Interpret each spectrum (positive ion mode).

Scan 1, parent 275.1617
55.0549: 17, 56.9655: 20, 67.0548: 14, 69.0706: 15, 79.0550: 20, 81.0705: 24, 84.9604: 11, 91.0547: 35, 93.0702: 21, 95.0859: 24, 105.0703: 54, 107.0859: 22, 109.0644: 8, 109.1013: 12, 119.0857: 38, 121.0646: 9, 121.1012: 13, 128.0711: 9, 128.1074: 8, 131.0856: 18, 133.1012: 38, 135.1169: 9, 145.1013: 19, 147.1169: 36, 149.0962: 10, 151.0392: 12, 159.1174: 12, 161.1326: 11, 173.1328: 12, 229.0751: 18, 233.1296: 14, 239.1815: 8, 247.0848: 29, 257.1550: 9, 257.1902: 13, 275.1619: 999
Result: Ion formula probably C15H24NaO3+. Another ion of the same compound would help confirm this. RT 369 s. Energy setting: 40.
Peaks: m/z 55.0549 C4H7+; m/z 67.0548 C5H7+; m/z 69.0706 C5H9+; m/z 79.0550 C6H7+ (C9H17NaO3 lost); m/z 81.0705 C6H9+ (C9H15NaO3 lost); m/z 91.0547 C7H7+ (C8H17NaO3 lost); m/z 93.0702 C7H9+ (C8H15NaO3 lost); m/z 95.0859 C7H11+ (C8H13NaO3 lost); m/z 105.0703 C8H9+ (C7H15NaO3 lost); m/z 107.0859 C8H11+ (C7H13NaO3 lost); m/z 109.0644 C7H9O+ (C8H15NaO2 lost); m/z 109.1013 C8H13+ (C7H11NaO3 lost); m/z 119.0857 C9H11+ (C6H13NaO3 lost); m/z 121.0646 C8H9O+ (C7H15NaO2 lost); m/z 121.1012 C9H13+ (C6H11NaO3 lost); m/z 131.0856 C10H11+ (C5H13NaO3 lost); m/z 133.1012 C10H13+ (C5H11NaO3 lost); m/z 135.1169 C10H15+ (C5H9NaO3 lost); m/z 145.1013 C11H13+ (C4H11NaO3 lost); m/z 147.1169 C11H15+ (C4H9NaO3 lost); m/z 149.0962 C10H13O+ (C5H11NaO2 lost); m/z 159.1174 C12H15+ (C3H9NaO3 lost); m/z 161.1326 C12H17+ (C3H7NaO3 lost); m/z 173.1328 C13H17+ (C2H7NaO3 lost); m/z 275.1619 C15H24NaO3+ (precursor)

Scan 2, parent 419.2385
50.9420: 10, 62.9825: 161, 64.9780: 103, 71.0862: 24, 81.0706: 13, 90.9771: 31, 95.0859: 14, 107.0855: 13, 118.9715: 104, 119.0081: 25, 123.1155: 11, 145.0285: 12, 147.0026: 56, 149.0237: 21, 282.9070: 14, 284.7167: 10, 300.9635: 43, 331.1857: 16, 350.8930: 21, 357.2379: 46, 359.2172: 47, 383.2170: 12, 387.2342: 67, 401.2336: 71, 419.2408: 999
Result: Fragments with one fitting formula: 107.0855 C8H11+, 95.0859 C7H11+, 81.0706 C6H9+, 71.0862 C5H11+. No confident formula. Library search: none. The spectrum may be mixed. RT 369 s. Energy setting: 40.

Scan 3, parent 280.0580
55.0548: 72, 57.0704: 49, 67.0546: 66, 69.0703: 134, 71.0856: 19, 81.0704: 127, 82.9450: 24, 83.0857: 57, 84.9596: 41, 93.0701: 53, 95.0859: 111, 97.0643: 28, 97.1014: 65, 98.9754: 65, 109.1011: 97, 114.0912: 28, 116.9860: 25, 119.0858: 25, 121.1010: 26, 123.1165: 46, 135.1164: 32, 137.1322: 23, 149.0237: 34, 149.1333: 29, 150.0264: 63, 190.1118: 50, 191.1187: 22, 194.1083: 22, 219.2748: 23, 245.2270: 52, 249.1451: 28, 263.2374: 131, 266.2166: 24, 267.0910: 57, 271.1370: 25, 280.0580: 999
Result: Fragments with one fitting formula: 97.1014 C7H13+, 95.0859 C7H11+, 93.0701 C7H9+, 83.0857 C6H11+, 81.0704 C6H9+, 71.0856 C5H11+, 69.0703 C5H9+, 67.0546 C5H7+, 57.0704 C4H9+, 55.0548 C4H7+. No confident formula. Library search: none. RT 369 s. Energy setting: 40.

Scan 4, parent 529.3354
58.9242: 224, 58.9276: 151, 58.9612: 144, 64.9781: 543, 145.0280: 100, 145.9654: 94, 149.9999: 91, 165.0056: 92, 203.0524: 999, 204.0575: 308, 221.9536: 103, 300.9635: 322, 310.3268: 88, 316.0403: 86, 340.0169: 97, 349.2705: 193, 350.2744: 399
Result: Ion formula probably C26H50NaO9+. This scan alone may not settle the call. Much of the strong signal is not assigned to this ion. RT 369 s. Energy setting: 40.

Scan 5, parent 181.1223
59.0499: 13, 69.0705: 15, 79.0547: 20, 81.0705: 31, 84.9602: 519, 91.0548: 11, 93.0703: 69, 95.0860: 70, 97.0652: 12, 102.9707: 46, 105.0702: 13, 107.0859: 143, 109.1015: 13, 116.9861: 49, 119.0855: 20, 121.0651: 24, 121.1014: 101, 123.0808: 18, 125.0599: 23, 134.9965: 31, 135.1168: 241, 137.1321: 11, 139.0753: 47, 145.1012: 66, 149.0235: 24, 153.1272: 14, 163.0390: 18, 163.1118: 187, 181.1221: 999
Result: Tentatively Dihydroactinidiolide, CC1(C)CCCC2(C)OC(=O)C=C12 (C11H16O2, [M+H]+). RT 369 s. Energy setting: 40.
Possible structures for C11H16O2 [M+H]+ (probability): Dihydroactinidiolide, CC1(C)CCCC2(C)OC(=O)C=C12 0.57; 6,6,8-trimethyl-2-oxabicyclo[3.3.1]non-7-en-3-one, CC1=CC(C)(C)C2CC(=O)OC1C2 0.05; CC1=C(C)C2(C)CC(=O)OC2(C)C1 0.03; 2-(3,3-dimethyl-2-bicyclo[2.2.1]heptanylidene)acetic acid, CC1(C)C(=CC(=O)O)C2CCC1C2 0.03; something else 0.32
Peaks: m/z 81.0705 C6H9+ (C5H8O2 lost); m/z 93.0703 C7H9+ (C4H8O2 lost); m/z 95.0860 C7H11+ (C4H6O2 lost); m/z 107.0859 C8H11+ (C3H6O2 lost); m/z 121.0651 C8H9O+ (C3H8O lost); m/z 121.1014 C9H13+ (C2H4O2 lost); m/z 125.0599 C7H9O2+ (C4H8 lost); m/z 135.1168 C10H15+ (CH2O2 lost); m/z 139.0753 C8H11O2+ (C3H6 lost); m/z 145.1012 C11H13+ (2 H2O lost); m/z 163.1118 C11H15O+ (H2O lost); m/z 181.1221 C11H17O2+ (precursor)

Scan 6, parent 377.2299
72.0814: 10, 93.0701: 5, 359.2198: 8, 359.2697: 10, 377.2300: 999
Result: Ion formula probably C20H34NaO5+. RT 369 s. Energy setting: 40.

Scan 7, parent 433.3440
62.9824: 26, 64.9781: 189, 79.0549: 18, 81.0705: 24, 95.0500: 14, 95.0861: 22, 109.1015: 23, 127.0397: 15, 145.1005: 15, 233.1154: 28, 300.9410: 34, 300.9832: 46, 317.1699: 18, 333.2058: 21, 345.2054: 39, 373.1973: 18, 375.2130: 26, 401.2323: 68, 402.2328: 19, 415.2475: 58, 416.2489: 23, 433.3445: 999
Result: The ion is C29H46NaO+. Another ion of the same compound would help confirm this. RT 369 s. Energy setting: 40.

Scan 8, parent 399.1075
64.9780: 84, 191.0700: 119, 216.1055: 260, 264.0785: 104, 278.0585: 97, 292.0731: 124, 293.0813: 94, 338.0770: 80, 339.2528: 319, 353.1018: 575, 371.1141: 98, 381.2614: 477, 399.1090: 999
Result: C21H19O8+; most likely C21H18O8 as [M+H]+. No structure assigned. The spectrum may be mixed. RT 369 s. Energy setting: 40.

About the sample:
Source: Triticum aestivum
Mass spectrometer: Thermo Q Exactive HF-X Orbitrap
Strain: Zhengmai 7698
Material: grain
Method: positive polarity, C18
Extract: 80% methanol
This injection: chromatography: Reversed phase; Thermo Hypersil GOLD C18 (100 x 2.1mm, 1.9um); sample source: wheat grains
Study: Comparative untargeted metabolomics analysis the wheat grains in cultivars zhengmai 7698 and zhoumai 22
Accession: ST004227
